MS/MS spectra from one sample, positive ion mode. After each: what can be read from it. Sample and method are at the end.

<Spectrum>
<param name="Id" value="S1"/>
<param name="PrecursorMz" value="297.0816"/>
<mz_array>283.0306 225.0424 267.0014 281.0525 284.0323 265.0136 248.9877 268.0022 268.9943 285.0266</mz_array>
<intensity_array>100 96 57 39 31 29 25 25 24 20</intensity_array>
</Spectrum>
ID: Reads as siloxane background ion. A better scan would help confirm this. (p = 0.93). Elutes at 341 s.

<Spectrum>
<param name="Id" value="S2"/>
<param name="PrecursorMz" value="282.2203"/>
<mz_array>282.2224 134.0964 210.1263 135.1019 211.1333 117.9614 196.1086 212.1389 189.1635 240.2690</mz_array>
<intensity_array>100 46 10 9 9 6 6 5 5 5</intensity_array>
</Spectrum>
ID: C20H28N+; most likely C20H27N as [M+H]+. No structure assigned. Elutes at 457 s.

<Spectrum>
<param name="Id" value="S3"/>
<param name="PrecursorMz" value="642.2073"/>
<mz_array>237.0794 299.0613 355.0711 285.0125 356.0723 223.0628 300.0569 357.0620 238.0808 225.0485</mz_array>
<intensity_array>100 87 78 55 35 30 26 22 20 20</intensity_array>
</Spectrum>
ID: Reads as siloxane background ion. (p = 0.95). Elutes at 533 s.

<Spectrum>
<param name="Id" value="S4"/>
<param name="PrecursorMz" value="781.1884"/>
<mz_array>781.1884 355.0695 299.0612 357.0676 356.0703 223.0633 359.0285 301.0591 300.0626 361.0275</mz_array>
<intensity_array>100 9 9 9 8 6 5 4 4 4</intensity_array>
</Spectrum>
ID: Reads as siloxane background ion. A better scan would help confirm this. (p = 0.93). Elutes at 541 s.

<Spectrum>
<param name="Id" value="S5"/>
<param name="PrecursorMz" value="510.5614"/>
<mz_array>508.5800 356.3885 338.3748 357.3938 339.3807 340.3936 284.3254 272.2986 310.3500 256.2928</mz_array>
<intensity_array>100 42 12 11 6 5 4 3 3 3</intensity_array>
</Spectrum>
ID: Best ion formula, uncertain: C34H72NO+. A better scan would help confirm this. Elutes at 562 s.

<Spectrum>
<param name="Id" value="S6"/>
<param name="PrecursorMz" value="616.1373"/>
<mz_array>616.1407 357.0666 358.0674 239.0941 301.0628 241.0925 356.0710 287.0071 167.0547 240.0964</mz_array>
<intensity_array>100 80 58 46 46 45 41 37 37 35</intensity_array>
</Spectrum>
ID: Formula candidates: C20H31N3O17P+ (score 0.17, explains 100%). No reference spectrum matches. Elutes at 603 s.

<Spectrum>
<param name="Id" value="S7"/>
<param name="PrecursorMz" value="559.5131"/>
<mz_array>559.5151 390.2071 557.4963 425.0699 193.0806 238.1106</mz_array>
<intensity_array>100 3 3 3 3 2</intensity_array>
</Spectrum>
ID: Best ion formula, uncertain: C34H68N2NaO2+. Another ion of the same compound would help confirm this. Elutes at 621 s.

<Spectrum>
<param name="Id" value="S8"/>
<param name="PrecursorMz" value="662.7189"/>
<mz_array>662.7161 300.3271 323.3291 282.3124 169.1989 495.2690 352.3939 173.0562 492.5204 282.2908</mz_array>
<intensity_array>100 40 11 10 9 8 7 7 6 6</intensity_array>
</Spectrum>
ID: Formula candidates: C45H92NO+ (score 0.12, explains 28%). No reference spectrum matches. Elutes at 632 s.

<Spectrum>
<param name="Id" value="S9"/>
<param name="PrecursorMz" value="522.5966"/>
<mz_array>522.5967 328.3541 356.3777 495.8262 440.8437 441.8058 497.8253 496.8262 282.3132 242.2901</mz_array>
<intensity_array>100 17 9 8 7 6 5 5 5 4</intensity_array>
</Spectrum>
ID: Best ion formula, uncertain: C36H76N+. Elutes at 729 s.

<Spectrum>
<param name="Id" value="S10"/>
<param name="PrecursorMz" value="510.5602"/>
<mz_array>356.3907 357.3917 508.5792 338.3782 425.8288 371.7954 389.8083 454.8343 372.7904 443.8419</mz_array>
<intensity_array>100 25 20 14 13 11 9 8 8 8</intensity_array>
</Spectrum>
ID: Best ion formula, uncertain: C34H72NO+. (p = 0.78). Elutes at 730 s.
Fragment ions: 356.3907 C23H50NO+ (C11H22 lost); 338.3782 C23H48N+ (C11H24O lost)

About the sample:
Instrument: maXis
Run type: blank
Method: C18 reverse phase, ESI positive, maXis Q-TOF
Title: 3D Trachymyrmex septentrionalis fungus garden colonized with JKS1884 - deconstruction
